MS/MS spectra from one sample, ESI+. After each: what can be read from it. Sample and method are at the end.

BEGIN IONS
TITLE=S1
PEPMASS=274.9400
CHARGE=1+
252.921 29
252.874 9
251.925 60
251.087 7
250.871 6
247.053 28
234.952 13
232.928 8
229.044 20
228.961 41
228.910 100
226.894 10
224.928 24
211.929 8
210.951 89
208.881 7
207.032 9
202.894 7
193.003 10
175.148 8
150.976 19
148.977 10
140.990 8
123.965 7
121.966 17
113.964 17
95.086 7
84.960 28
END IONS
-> Likely inorganic or metal-containing ion. (p = 0.80). Eluted at 1.5 min.

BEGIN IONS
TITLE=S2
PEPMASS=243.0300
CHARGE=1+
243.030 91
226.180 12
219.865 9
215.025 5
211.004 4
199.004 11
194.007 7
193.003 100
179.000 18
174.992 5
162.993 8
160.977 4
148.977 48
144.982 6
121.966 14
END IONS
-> Likely metal adduct ion. (p = 0.52). Eluted at 1.5 min.

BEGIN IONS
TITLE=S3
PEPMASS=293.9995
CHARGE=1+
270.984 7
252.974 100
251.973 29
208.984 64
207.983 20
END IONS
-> Likely inorganic or metal-containing ion. A better scan would help confirm this. (p = 0.78). Eluted at 1.5 min.

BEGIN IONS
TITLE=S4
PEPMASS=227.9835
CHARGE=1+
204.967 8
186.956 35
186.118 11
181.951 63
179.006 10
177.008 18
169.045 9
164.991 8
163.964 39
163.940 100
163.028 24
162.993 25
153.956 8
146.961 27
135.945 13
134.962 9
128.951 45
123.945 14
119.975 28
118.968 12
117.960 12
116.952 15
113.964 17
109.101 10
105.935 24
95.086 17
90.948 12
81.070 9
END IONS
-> Likely inorganic or metal-containing ion. (p = 0.80). Eluted at 1.5 min.

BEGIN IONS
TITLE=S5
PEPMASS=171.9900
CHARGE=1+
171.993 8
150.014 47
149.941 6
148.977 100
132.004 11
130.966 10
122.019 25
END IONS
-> Likely iron adduct ion: FeC2H9N2O2Na+. (p = 0.91). Eluted at 1.6 min.

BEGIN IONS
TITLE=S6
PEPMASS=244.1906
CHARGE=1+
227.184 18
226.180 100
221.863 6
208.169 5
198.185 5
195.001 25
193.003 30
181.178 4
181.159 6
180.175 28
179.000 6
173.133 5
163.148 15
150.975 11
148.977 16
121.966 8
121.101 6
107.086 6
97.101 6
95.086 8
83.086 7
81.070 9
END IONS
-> [M+H]+ of C13H25NO3; a weak lead is N-Undecanoylglycine, CCCCCCCCCCC(=O)NCC(=O)O or something close to it. Class: Carboxylic acids and derivatives. (p = 0.52). Eluted at 1.6 min.
Structure candidates for C13H25NO3 [M+H]+, most likely first: N-Undecanoylglycine, CCCCCCCCCCC(=O)NCC(=O)O: 0.52 | something else: 0.48
Assigned peaks: 81.070: C6H9+ | 83.086: C6H11+ | 95.086: C7H11+ | 97.101: C7H13+ | 107.086: C8H11+ | 121.101: C9H13+ | 163.148: C12H19+ (loss of CH7NO3) | 173.133: C13H17+ (loss of H9NO3) | 180.175: C12H22N+ (loss of CH2O2 + H2O) | 181.159: C12H21O+ (loss of CH5NO2) | 198.185: C12H24NO+ (loss of CH2O2) | 208.169: C13H22NO+ (loss of 2 H2O) | 226.180: C13H24NO2+ (loss of H2O)

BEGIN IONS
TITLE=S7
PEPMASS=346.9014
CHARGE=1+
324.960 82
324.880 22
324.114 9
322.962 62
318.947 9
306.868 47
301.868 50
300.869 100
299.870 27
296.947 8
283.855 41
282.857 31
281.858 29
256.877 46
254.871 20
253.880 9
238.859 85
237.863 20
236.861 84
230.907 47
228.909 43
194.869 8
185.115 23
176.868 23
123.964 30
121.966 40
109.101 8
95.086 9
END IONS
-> Likely inorganic or metal-containing ion. (p = 0.80). Eluted at 1.6 min.

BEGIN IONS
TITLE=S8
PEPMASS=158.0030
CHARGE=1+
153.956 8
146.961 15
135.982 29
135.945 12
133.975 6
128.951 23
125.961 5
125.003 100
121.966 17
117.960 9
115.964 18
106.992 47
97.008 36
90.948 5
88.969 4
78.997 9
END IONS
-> Likely inorganic or metal-containing ion. A better scan would help confirm this. (p = 0.78). Eluted at 1.6 min.

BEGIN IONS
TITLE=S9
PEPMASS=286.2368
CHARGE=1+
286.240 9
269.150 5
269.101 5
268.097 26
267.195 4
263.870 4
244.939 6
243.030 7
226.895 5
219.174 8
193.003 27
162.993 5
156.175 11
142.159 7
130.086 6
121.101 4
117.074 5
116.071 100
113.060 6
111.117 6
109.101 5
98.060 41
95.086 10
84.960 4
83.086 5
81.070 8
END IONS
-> Tentative composition C16H32NO3+. (p = 0.87). Eluted at 1.6 min.
Assigned peaks: 81.070: C6H9+ | 83.086: C6H11+ | 95.086: C7H11+ | 98.060: C5H8NO+ | 109.101: C8H13+ | 111.117: C8H15+ | 113.060: C6H9O2+ | 116.071: C5H10NO2+ | 121.101: C9H13+ | 130.086: C6H12NO2+ | 142.159: C9H20N+ | 156.175: C10H22N+ | 219.174: C15H23O+ (loss of CH9NO2) | 286.240: C16H32NO3+ precursor

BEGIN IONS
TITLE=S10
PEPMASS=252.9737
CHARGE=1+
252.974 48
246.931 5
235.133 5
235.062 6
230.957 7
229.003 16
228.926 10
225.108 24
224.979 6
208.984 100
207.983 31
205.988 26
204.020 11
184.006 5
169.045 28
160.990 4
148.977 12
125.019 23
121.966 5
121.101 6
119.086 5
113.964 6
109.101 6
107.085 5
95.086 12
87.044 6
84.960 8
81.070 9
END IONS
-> Likely inorganic or metal-containing ion. (p = 0.80). Eluted at 1.7 min.

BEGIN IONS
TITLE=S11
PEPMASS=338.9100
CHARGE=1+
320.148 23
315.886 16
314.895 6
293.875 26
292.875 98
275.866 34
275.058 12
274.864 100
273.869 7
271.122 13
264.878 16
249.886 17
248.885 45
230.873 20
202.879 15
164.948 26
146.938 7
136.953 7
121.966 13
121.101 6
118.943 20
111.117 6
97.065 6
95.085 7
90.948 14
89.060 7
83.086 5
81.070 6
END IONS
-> Likely inorganic or metal-containing ion. (p = 0.80). Eluted at 1.7 min.

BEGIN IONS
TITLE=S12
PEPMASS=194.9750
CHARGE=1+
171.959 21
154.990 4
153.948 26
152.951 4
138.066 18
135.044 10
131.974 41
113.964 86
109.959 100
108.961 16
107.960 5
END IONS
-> Likely inorganic or metal-containing ion. (p = 0.80). Eluted at 1.7 min.

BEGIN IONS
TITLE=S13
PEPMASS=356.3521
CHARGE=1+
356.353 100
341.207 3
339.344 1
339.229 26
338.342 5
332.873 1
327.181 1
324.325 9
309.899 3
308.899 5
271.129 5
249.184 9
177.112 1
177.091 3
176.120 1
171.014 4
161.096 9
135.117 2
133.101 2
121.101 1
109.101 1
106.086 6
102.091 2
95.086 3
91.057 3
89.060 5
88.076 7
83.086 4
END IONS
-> Mass differences fit H2O to 338.342, CH4O to 324.325. No confident formula. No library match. Eluted at 1.7 min.

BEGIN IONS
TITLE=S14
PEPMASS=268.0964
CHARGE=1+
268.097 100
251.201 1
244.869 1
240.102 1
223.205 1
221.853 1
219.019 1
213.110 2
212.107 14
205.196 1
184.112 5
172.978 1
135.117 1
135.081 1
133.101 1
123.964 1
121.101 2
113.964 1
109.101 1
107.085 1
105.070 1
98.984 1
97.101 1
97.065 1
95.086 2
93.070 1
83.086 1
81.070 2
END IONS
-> The ion is C16H14NO3+. (p = 0.97). Eluted at 1.7 min.
Structure candidates for C16H15NO4 [M+H-H2O]+, most likely first: Coumarin 343, O=C(O)c1cc2cc3c4c(c2oc1=O)CCCN4CCC3: 0.30 | something else: 0.70
Assigned peaks: 81.070: C6H9+ | 93.070: C7H9+ | 97.065: C6H9O+ | 105.070: C8H9+ | 184.112: C13H14N+ (loss of C3O3) | 212.107: C14H14NO+ (loss of C2O2) | 240.102: C15H14NO2+ (loss of CO) | 268.097: C16H14NO3+ precursor

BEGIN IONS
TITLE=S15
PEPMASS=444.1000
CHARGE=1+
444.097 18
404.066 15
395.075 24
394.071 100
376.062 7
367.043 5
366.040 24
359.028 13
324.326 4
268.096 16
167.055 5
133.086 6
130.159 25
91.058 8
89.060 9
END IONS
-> No confident formula. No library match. Eluted at 1.7 min.

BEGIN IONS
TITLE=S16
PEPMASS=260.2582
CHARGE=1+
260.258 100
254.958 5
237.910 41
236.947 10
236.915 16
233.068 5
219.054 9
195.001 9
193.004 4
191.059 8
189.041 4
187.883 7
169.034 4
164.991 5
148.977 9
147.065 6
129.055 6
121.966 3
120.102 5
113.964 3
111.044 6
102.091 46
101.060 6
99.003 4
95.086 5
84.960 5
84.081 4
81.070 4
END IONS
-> Tentative composition C15H34NO2+. Eluted at 1.7 min.

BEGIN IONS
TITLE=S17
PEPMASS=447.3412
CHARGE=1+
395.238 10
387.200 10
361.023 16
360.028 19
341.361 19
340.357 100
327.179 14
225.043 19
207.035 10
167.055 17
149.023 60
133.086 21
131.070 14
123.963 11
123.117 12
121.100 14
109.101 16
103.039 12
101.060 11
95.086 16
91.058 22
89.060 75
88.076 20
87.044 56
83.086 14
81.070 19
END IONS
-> No confident formula. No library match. Eluted at 1.8 min.

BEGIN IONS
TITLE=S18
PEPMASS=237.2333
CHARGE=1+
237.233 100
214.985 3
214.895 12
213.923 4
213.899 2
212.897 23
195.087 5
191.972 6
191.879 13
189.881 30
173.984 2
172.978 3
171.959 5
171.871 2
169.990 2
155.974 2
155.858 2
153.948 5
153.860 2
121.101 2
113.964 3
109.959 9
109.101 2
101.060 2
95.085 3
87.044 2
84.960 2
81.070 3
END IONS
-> No confident formula. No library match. Eluted at 1.9 min.

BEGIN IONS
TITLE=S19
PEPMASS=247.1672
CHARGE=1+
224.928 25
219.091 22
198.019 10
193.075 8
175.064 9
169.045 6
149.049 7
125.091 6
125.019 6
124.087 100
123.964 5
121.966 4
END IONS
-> Tentative composition C12H19N6+. This spectrum alone may not be enough to confirm it. (p = 0.76). Eluted at 1.9 min.
Assigned peaks: 124.087: C6H10N3+

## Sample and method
Mass spectrometer: Q Exactive
Sample metadata: run type: blank
Title: ONR RatStudy
Repository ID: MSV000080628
